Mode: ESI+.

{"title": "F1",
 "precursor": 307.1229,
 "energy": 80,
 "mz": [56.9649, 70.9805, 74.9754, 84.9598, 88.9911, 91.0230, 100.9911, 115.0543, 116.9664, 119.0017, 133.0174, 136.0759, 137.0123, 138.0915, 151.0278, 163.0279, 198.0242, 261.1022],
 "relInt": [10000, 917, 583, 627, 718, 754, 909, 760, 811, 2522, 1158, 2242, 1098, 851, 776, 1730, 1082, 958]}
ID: Fragments with one fitting formula: 138.0915 C8H12NO+, 136.0759 C8H10NO+, 115.0543 C9H7+. Often a marker: 136.0759 (tyrosine immonium); isomers are possible. Formula: undetermined. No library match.

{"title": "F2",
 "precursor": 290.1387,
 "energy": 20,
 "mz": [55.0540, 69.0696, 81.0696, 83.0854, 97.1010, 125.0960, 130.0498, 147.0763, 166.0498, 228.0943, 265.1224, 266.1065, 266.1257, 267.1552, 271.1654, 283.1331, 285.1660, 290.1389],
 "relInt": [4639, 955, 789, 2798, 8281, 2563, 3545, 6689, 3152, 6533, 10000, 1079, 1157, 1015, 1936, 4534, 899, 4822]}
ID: Likely formula C16H19NO4 ([M+H]+, ion C16H20NO4+). Much of the strong signal is not assigned to this ion.

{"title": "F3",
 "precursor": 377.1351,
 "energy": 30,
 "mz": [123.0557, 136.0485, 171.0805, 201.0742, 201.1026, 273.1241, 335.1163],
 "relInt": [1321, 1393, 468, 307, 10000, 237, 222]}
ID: Likely formula C19H22N2O4S ([M+H]+, ion C19H23N2O4S+). Class: Benzothiazepines. The selected precursor is its M+2 isotope peak.

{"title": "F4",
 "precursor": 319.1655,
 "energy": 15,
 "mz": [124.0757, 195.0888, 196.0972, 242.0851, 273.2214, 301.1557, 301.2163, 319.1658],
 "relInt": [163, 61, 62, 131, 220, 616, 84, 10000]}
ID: Likely formula C17H22N2O4 ([M+H]+, ion C17H23N2O4+). A better scan would help confirm this.
Peaks:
- 319.1658 C17H23N2O4+ precursor
- 301.1557 C17H21N2O3+ loss of H2O
- 196.0972 C10H14NO3+ loss of C7H9NO
- 124.0757 C7H10NO+ loss of C10H13NO3

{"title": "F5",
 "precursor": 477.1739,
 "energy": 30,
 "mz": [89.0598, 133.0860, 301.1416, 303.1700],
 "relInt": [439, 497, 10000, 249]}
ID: Likely formula C22H30O10 ([M+Na]+, ion C22H30NaO10+).
Peaks:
- 301.1416 C16H22NaO4+ loss of C6H8O6
- 133.0860 C6H13O3+
- 89.0598 C4H9O2+

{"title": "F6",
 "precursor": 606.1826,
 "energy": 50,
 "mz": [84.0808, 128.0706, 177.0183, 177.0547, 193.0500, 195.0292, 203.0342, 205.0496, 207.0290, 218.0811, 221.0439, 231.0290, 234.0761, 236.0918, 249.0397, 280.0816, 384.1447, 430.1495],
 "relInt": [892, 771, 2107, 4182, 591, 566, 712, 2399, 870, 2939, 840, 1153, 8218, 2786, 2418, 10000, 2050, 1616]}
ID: Tentative composition C28H32NO14+.
Peaks:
- 430.1495 C22H24NO8+ loss of C6H8O6
- 384.1447 C21H22NO6+
- 280.0816 C13H14NO6+
- 249.0397 C12H9O6+
- 236.0918 C12H14NO4+
- 234.0761 C12H12NO4+
- 231.0290 C12H7O5+
- 221.0439 C11H9O5+
- 218.0811 C12H12NO3+
- 207.0290 C10H7O5+
- 205.0496 C11H9O4+
- 203.0342 C11H7O4+
- 195.0292 C9H7O5+
- 193.0500 C10H9O4+
- 177.0547 C10H9O3+
- 177.0183 C9H5O4+
- 128.0706 C6H10NO2+
- 84.0808 C5H10N+

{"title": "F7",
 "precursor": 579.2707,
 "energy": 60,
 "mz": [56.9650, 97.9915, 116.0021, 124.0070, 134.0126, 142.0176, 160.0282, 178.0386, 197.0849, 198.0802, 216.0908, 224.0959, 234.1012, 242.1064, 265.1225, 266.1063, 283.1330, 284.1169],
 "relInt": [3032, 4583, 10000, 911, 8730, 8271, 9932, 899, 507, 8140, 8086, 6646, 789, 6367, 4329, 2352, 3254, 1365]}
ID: Tentative composition C32H39N2O8+. This ion alone may not settle the call.

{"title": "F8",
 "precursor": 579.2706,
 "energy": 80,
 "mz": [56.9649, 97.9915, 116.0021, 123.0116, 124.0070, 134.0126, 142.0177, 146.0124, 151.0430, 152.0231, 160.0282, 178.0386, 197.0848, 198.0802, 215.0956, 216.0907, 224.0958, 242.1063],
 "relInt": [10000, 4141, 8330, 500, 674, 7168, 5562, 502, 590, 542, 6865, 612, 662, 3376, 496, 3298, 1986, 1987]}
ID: Tentative composition C32H39N2O8+. This ion alone may not settle the call. Much of the strong signal is not assigned to this ion.

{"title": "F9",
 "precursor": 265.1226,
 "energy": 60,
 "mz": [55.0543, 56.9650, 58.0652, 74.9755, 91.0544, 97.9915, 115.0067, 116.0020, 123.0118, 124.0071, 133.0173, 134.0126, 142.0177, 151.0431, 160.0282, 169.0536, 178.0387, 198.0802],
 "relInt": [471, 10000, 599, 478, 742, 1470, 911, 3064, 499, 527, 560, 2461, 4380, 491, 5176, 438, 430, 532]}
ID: Likely calcium adduct ion: CaC12H21N2O2+.

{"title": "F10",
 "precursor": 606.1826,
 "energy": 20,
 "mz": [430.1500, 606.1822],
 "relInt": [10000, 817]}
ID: Tentative composition C28H32NO14+. A better scan would help confirm this.
Peaks:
- 606.1822 C28H32NO14+ precursor
- 430.1500 C22H24NO8+ loss of C6H8O6

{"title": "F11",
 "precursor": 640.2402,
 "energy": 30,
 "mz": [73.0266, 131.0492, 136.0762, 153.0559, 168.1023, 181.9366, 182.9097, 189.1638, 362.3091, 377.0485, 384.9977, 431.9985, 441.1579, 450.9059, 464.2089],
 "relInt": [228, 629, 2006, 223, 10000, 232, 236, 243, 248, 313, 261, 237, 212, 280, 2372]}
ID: Mass differences fit C6H8O6 to 464.2089. Fragments with one fitting formula: 168.1023 C9H14NO2+, 136.0762 C8H10NO+. Often a marker: 136.0762 (tyrosine immonium); isomers are possible. Formula: undetermined. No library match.

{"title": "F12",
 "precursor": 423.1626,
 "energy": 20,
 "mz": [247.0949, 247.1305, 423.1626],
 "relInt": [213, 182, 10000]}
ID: Likely formula C19H24ClN5O4 ([M+H]+, ion C19H25ClN5O4+). Class: Diazinanes. The selected precursor is its M+1 isotope peak.

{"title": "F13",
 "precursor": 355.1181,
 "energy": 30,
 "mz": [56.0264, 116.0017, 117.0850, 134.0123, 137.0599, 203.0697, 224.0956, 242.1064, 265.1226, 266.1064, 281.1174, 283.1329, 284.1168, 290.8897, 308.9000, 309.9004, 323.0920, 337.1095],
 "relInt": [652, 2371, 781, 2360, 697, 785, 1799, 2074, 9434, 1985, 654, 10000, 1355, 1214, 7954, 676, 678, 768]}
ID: Tentative composition C20H19O6+.

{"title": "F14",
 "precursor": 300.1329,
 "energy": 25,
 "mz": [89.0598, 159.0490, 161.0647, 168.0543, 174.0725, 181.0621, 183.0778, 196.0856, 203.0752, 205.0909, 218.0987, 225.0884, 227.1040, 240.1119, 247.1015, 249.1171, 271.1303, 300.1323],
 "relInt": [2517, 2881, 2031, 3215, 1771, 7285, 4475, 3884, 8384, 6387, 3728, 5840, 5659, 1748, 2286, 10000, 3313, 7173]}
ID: Mass differences fit C2H4O2 to 240.1119. Fragments with one fitting formula: 89.0598 C4H9O2+. Often a marker: 89.0598 (polyethylene glycol unit); isomers are possible. Formula: undetermined. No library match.

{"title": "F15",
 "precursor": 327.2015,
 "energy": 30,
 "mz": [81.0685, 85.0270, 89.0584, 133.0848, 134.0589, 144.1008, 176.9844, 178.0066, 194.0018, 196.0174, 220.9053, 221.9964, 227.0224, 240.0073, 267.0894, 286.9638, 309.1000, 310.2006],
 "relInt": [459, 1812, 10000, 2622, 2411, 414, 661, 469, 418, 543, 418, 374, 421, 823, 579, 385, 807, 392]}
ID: Tentative composition C14H31O8+.

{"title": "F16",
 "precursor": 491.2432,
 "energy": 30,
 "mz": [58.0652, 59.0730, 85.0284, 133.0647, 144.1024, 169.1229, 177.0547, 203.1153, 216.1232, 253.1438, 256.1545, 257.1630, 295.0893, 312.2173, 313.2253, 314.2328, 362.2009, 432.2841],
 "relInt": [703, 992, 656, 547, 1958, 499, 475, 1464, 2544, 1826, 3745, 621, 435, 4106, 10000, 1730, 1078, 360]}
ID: Tentative composition C22H39N2O8S+.
Peaks:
- 362.2009 C17H32NO5S+ loss of C5H7NO3
- 314.2328 C17H32NO4+ loss of C5H7NO4S
- 312.2173 C17H30NO4+ loss of C5H9NO4S
- 256.1545 C13H22NO4+
- 253.1438 C14H21O4+
- 216.1232 C10H18NO4+
- 177.0547 C10H9O3+
- 169.1229 C10H17O2+
- 144.1024 C7H14NO2+
- 133.0647 C9H9O+
- 85.0284 C4H5O2+
- 58.0652 C3H8N+

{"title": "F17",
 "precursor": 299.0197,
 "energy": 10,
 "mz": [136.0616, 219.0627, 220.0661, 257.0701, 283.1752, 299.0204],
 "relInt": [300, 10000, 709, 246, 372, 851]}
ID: Mass differences fit SO3 to 219.0627. Tentative formulas, best first: C10H12NaO7S+ (score 0.09, explains 47%). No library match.

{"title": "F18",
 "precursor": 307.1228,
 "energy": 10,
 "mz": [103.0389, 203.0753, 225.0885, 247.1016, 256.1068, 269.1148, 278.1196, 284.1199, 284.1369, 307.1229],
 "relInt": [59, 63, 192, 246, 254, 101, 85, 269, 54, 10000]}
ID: Likely calcium adduct ion: CaC15H23O4+.

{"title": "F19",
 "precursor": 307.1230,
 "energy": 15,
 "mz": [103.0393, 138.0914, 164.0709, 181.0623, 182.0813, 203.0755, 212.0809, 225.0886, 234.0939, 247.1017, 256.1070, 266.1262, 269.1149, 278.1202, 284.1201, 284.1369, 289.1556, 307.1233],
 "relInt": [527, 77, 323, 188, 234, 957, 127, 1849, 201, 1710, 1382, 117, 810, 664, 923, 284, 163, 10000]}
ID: Likely calcium adduct ion: CaC16H22NONa+.

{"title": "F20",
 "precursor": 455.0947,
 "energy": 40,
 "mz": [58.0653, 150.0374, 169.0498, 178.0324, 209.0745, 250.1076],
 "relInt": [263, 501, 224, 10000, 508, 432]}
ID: Tentative composition C19H23N2O7S2+.
Peaks:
- 250.1076 C13H16NO4+
- 209.0745 C10H13N2OS+
- 178.0324 C9H8NOS+
- 150.0374 C8H8NS+

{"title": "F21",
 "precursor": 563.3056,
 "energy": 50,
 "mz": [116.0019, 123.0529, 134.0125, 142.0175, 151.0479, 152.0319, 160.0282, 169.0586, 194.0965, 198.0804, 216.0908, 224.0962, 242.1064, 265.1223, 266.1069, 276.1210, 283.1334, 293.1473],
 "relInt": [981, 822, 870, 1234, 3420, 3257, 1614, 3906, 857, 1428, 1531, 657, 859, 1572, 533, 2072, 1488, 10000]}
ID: The ion is C26H44N4NaO8+. A better scan would help confirm this.
Peaks:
- 293.1473 C13H22N2NaO4+
- 283.1334 C18H19O3+
- 276.1210 C13H19NNaO4+
- 265.1223 C18H17O2+
- 194.0965 C14H12N+
- 169.0586 C5H10N2NaO3+
- 152.0319 C5H7NNaO3+
- 151.0479 C5H8N2NaO2+
- 123.0529 C4H8N2NaO+

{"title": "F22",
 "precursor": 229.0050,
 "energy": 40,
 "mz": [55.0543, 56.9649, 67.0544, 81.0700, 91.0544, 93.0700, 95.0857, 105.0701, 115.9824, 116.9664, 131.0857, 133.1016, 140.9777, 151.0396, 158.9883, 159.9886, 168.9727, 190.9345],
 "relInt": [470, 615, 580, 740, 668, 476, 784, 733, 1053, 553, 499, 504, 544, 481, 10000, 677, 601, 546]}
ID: Formula: undetermined. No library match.

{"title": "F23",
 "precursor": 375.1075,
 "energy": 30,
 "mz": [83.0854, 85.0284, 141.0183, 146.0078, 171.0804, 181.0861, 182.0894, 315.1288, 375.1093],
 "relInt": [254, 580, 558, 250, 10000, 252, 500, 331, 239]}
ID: Tentative composition C19H19O8+.
Peaks:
- 375.1093 C19H19O8+ precursor
- 171.0804 C12H11O+
- 141.0183 C6H5O4+
- 85.0284 C4H5O2+

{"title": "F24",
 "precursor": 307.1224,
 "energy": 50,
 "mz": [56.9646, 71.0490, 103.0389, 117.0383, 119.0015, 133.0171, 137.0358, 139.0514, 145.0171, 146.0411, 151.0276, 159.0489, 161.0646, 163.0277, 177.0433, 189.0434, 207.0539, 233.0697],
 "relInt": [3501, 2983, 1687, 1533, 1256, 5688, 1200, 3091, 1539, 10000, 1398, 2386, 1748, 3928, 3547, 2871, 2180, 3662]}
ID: Likely calcium adduct ion: CaC15H23O4+.

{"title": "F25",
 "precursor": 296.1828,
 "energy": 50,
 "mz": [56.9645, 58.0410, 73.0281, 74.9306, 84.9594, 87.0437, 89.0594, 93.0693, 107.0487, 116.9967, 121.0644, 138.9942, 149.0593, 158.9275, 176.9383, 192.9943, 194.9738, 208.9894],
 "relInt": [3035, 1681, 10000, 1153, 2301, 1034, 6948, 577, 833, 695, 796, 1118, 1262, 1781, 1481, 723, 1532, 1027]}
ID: Fragments with one fitting formula: 89.0594 C4H9O2+, 73.0281 C3H5O2+. Often a marker: 89.0594 (polyethylene glycol unit); isomers are possible. Formula: undetermined. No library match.

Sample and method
Study organism: Homo sapiens
Title: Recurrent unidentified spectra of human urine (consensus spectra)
